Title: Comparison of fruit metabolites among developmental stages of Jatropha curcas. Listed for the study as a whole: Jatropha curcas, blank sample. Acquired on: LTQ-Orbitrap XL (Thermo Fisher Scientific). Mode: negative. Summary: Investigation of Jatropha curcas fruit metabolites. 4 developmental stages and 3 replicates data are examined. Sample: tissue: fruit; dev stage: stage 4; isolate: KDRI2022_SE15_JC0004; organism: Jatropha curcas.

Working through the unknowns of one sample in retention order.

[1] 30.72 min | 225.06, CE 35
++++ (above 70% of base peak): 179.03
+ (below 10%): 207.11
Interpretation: Ion formula probably C7H13O8-. This scan alone may not settle the call.

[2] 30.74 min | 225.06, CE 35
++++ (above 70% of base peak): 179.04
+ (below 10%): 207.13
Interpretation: Ion formula probably C7H13O8-. This scan alone may not settle the call.

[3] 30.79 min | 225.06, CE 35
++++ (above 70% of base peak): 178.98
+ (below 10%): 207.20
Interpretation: Ion formula probably C7H13O8-. This scan alone may not settle the call.

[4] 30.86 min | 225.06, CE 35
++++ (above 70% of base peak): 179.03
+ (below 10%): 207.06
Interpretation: Ion formula probably C7H13O8-. This scan alone may not settle the call.

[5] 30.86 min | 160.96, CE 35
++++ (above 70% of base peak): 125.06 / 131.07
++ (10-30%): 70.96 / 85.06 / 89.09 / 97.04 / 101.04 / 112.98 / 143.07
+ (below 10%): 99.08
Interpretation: Ion formula probably C6H3Cl2O-. Possibly formed in the source.

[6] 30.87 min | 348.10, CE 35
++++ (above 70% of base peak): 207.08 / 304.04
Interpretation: [M-H]- of C16H19N3O4S; a weak lead is Ampicillin, CC1(C)SC2C(NC(=O)C(N)c3ccccc3)C(=O)N2C1C(=O)O or something close to it. This scan alone may not settle the call.
Ranked candidates for C16H19N3O4S [M-H]-: Ampicillin, CC1(C)SC2C(NC(=O)C(N)c3ccccc3)C(=O)N2C1C(=O)O, p=68% | Penicillin T, CC1(C)SC2C(NC(=O)Cc3ccc(N)cc3)C(=O)N2C1C(=O)O, p=3% | something else, p=29%

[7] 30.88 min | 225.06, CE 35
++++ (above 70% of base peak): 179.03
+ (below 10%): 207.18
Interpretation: Ion formula probably C7H13O8-. This scan alone may not settle the call.

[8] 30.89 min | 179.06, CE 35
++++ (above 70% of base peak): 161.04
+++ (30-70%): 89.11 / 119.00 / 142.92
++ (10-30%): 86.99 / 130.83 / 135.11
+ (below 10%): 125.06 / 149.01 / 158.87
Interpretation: Ion formula probably C6H11O6-. This ion alone may not settle the call.

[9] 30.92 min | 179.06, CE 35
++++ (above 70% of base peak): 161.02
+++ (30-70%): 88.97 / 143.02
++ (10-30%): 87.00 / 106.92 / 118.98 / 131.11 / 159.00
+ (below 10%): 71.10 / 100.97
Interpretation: Ion formula probably C6H11O6-. This ion alone may not settle the call.

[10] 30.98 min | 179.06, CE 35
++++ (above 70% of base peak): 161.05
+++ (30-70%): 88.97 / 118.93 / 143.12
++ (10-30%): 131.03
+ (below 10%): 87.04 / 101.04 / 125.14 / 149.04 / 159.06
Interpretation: Ion formula probably C6H11O6-. This ion alone may not settle the call.

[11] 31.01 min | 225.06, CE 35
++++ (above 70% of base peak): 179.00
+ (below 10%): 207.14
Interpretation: Ion formula probably C7H13O8-. This scan alone may not settle the call.

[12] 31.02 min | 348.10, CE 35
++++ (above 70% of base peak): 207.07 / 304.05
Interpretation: [M-H]- of C16H19N3O4S; a weak lead is Ampicillin, CC1(C)SC2C(NC(=O)C(N)c3ccccc3)C(=O)N2C1C(=O)O or something close to it. This scan alone may not settle the call.
Ranked candidates for C16H19N3O4S [M-H]-: Ampicillin, CC1(C)SC2C(NC(=O)C(N)c3ccccc3)C(=O)N2C1C(=O)O, p=54% | Penicillin T, CC1(C)SC2C(NC(=O)Cc3ccc(N)cc3)C(=O)N2C1C(=O)O, p=4% | something else, p=42%

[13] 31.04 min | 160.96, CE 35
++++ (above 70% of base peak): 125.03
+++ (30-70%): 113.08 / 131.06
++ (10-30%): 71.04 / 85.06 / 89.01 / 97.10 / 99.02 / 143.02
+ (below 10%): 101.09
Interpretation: Ion formula probably C6H3Cl2O-. Possibly formed in the source.

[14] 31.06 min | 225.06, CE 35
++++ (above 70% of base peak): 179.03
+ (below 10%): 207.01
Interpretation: Ion formula probably C7H13O8-. This scan alone may not settle the call.

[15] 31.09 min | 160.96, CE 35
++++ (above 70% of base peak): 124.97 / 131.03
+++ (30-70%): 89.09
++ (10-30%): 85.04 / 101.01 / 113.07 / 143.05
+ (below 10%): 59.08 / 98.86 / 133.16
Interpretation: Ion formula probably C6H3Cl2O-. Possibly formed in the source.

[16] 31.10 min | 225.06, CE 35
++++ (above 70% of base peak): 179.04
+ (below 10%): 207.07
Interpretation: Ion formula probably C7H13O8-. This ion alone may not settle the call.

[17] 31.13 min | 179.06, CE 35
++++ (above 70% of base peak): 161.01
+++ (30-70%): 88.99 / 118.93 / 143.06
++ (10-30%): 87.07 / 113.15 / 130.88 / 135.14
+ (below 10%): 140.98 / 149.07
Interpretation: Ion formula probably C6H11O6-. This scan alone may not settle the call.

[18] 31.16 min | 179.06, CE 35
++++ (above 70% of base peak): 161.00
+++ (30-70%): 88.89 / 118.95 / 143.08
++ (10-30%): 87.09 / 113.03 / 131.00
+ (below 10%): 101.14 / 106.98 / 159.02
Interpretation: Ion formula probably C6H11O6-. This scan alone may not settle the call.

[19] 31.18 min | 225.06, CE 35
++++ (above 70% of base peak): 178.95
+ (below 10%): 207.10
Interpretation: Ion formula probably C7H13O8-. This ion alone may not settle the call.

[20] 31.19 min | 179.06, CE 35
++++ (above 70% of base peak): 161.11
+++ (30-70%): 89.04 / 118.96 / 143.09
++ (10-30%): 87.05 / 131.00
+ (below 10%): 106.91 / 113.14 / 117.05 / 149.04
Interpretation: Ion formula probably C6H11O6-. This scan alone may not settle the call.

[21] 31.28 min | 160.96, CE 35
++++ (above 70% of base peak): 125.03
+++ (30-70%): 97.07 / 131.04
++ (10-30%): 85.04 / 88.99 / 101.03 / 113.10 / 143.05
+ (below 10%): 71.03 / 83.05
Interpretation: Ion formula probably C6H3Cl2O-. Possibly formed in the source.

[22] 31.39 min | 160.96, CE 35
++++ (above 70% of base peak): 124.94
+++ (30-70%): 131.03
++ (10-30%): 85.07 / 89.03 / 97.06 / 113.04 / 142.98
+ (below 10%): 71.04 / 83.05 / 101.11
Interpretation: Ion formula probably C6H3Cl2O-. Possibly formed in the source.

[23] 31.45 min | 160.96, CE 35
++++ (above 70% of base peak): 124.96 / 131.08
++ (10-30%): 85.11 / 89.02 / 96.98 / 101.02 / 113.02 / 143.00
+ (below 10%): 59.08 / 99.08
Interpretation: Ion formula probably C6H3Cl2O-. Possibly formed in the source.

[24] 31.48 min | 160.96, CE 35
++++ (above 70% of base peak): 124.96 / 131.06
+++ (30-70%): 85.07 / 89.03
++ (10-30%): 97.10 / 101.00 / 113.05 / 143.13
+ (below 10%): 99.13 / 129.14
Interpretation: Ion formula probably C6H3Cl2O-. Possibly formed in the source.

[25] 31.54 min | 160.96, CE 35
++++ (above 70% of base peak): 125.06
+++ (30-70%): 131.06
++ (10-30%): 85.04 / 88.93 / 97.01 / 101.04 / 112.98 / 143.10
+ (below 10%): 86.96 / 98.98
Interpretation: Ion formula probably C6H3Cl2O-. Possibly formed in the source.

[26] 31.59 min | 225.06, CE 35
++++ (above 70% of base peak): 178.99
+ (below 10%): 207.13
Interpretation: Ion formula probably C7H13O8-.

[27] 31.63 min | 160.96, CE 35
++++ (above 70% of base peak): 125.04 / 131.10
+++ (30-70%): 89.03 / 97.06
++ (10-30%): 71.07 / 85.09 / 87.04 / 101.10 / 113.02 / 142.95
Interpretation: Ion formula probably C6H3Cl2O-. Possibly formed in the source.

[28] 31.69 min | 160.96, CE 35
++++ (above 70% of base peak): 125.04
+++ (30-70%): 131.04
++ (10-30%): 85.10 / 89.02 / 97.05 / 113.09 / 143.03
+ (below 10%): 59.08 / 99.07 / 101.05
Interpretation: Ion formula probably C6H3Cl2O-. Possibly formed in the source.

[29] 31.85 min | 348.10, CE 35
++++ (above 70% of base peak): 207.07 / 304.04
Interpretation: Ion formula probably C16H18N3O4S-. This scan alone may not settle the call.

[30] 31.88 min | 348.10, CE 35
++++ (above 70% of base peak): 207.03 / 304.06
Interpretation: [M-H]- of C16H19N3O4S; a weak lead is Ampicillin, CC1(C)SC2C(NC(=O)C(N)c3ccccc3)C(=O)N2C1C(=O)O or something close to it. This scan alone may not settle the call.
Ranked candidates for C16H19N3O4S [M-H]-: Ampicillin, CC1(C)SC2C(NC(=O)C(N)c3ccccc3)C(=O)N2C1C(=O)O, p=68% | Penicillin T, CC1(C)SC2C(NC(=O)Cc3ccc(N)cc3)C(=O)N2C1C(=O)O, p=3% | something else, p=29%
